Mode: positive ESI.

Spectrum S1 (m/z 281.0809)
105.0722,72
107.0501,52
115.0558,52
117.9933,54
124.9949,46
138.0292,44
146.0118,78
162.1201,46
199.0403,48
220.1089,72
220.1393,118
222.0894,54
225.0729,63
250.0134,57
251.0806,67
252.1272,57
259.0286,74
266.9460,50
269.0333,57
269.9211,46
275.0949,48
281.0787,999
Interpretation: Composition C15H14NaO4+; not identified further. Another ion of the same compound would help confirm this. RT = 6.4 min

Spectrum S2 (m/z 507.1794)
243.1019,25
245.0824,22
251.0707,37
265.0848,999
266.0869,73
267.1035,80 = C17H15O3+
281.0796,95
282.0817,38
283.0941,340
284.0951,22
289.0930,80
306.1059,24
384.1290,21
392.1274,124
393.1251,56
400.1299,21
401.1375,21
Interpretation: Best ion formula, uncertain: C30H28NaO6+. Confidence 0.64. RT = 6.5 min

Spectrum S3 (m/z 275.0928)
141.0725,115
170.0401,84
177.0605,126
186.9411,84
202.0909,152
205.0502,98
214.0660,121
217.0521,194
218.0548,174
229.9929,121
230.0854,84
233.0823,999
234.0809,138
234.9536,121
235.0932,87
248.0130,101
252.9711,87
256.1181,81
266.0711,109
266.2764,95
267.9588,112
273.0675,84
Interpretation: Composition C15H15O5+; not identified further. A better scan would help confirm this. RT = 6.5 min

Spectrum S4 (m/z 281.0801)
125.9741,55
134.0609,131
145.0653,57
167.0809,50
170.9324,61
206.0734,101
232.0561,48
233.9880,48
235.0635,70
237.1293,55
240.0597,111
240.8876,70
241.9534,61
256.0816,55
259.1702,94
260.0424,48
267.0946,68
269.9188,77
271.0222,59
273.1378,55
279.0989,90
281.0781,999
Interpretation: Composition C15H14NaO4+; not identified further. Another ion of the same compound would help confirm this. RT = 6.5 min

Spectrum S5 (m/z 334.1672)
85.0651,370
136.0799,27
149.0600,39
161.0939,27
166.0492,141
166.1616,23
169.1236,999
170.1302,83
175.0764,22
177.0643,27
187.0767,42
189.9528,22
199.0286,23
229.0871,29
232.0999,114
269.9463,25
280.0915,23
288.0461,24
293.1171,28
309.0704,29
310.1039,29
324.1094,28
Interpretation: Best ion formula, uncertain: C18H24NO5+. A better scan would help confirm this. RT = 6.5 min

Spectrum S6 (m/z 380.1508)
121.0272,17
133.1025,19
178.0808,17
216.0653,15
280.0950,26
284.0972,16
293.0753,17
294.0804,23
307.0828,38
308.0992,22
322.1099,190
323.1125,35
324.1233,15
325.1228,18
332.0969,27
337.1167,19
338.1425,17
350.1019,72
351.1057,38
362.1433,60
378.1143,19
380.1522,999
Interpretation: Best ion formula, uncertain: C22H22NO5+. RT = 6.5 min

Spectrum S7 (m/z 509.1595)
85.0655,104 = C5H9O+
175.0378,80
186.0610,84
195.1142,71
235.1330,120 = C14H19O3+
245.0825,117 = C14H13O4+
251.0673,348 = C14H12NaO3+
258.0807,82
265.0868,164 = C17H13O3+
266.1547,124
267.0625,609
267.1601,80
269.0780,146
270.0836,87
273.0755,75 = C15H13O5+
281.0789,931
282.0856,178
284.1582,197
295.1371,73
299.0898,322
459.7902,77
509.1604,999 = C29H26NaO7+ (precursor)
Interpretation: Best ion formula, uncertain: C29H26NaO7+. A better scan would help confirm this. Confidence 0.72. RT = 6.5 min

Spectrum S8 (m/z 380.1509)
229.0895,29
240.9670,12
259.0959,14 = C15H15O4+
270.0871,14
280.0695,15
292.7518,14
294.1110,22 = C18H16NO3+
294.2149,16
303.0494,19
307.0914,13
312.1674,12
313.1436,26 = C19H21O4+
322.0706,14 = C18H12NO5+
322.1069,113 = C19H16NO4+
323.1140,23
332.1031,22
350.1042,56 = C20H16NO5+
355.8678,12
363.1476,18
369.1796,12
371.1071,30
380.1508,999 = C22H22NO5+ (precursor)
Interpretation: C22H22NO5+; most likely C22H21NO5 as [M+H]+. No structure assigned. A better scan would help confirm this. Confidence 0.73. RT = 6.5 min.
Candidates for C22H21NO5 [M+H]+, with the chance of each: COc1cc2c(cc1OC)-c1cc3ccc(OC)c(OC)c3c(=O)n1CC=C2 0.12 | N-methyl-2,3,7,8-tetramethoxybenzophenanthridine-6(5H)-one, COc1cc2ccc3c4ccc(OC)c(OC)c4c(=O)n(C)c3c2cc1OC 0.05 | CCc1c2n(c(=O)c3c(OC)c(OC)ccc13)CCc1cc3c(cc1-2)OCO3 0.03 | none of these 0.80

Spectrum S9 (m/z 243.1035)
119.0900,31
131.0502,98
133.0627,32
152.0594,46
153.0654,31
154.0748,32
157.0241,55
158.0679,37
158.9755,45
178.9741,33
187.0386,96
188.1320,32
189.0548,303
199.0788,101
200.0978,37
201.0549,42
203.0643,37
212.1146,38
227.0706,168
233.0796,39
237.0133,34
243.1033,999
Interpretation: Composition C15H15O3+; not identified further. A better scan would help confirm this. RT = 6.5 min

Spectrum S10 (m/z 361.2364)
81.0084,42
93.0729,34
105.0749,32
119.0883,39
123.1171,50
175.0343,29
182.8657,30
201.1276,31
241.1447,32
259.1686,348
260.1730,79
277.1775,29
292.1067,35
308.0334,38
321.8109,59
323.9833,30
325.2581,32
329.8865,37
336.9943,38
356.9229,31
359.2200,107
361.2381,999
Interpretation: Best ion formula, uncertain: C22H33O4+. RT = 6.5 min

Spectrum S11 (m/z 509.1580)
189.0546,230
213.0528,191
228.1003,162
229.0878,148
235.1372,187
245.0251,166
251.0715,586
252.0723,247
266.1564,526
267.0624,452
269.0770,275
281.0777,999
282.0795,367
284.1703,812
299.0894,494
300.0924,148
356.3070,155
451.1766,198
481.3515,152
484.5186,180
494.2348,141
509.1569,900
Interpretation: Composition C29H26NaO7+; not identified further. A better scan would help confirm this. RT = 6.5 min

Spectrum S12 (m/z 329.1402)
128.0639,63
143.0861,25
155.0872,50
159.0476,41
171.0437,29
171.0820,70
175.0397,116 = C10H7O3+
184.0517,32
185.0601,24
187.0419,24
199.0482,44
199.0785,267
200.0797,57
201.0783,25
227.0715,999 = C14H11O3+
228.0751,206
231.0688,29
245.0358,23
245.0812,449 = C14H13O4+
246.0849,34
327.1596,83
329.1374,164 = C19H21O5+ (precursor)
Interpretation: Best ion formula, uncertain: C19H21O5+. A better scan would help confirm this. Confidence 0.87. RT = 6.5 min

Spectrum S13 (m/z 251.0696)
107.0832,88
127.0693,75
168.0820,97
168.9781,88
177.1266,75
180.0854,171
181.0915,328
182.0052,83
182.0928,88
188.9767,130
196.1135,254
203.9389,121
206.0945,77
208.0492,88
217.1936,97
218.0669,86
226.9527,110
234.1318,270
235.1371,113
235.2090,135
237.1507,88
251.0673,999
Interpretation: Best ion formula, uncertain: C14H12NaO3+. Another ion of the same compound would help confirm this. Some main peaks are unassigned, so the spectrum may be mixed. RT = 6.5 min

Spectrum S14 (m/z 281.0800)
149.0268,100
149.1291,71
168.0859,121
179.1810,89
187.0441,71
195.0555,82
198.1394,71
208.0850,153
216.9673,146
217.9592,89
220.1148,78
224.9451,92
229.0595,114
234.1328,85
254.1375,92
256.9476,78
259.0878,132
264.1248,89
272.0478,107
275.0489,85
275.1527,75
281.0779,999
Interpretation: Best ion formula, uncertain: C15H14NaO4+. Another ion of the same compound would help confirm this. RT = 6.5 min

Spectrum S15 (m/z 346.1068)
131.0479,28
151.1505,27
175.0739,24
179.0680,28
197.0606,26 = C13H9O2+
204.0738,24
220.1093,29
229.0877,45
245.1196,520
246.1308,44
247.1258,38
280.0616,23 = C16H10NO4+
304.0021,31
312.8088,30
322.0742,28
322.1102,149
325.1096,26
326.0296,41
331.1280,35
342.0352,96
344.1525,30
346.1061,999 = C19H17NNaO4+ (precursor)
Interpretation: C19H17NNaO4+; most likely C19H17NO4 as [M+Na]+. No structure assigned. Another ion of the same compound would help confirm this. Confidence 0.87. RT = 6.6 min

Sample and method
Organism or sample type: Citrus sinensis
Instrument: maXis 4G
Preparation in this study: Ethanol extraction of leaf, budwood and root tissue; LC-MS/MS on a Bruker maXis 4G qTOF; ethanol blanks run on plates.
Health: Survivor
Genotype: rootstock Swingle
Disease rating: 1
Setting: orchard grove
Material: Roots
Extract: ethanol
Strain: Hamlin scion
Dataset: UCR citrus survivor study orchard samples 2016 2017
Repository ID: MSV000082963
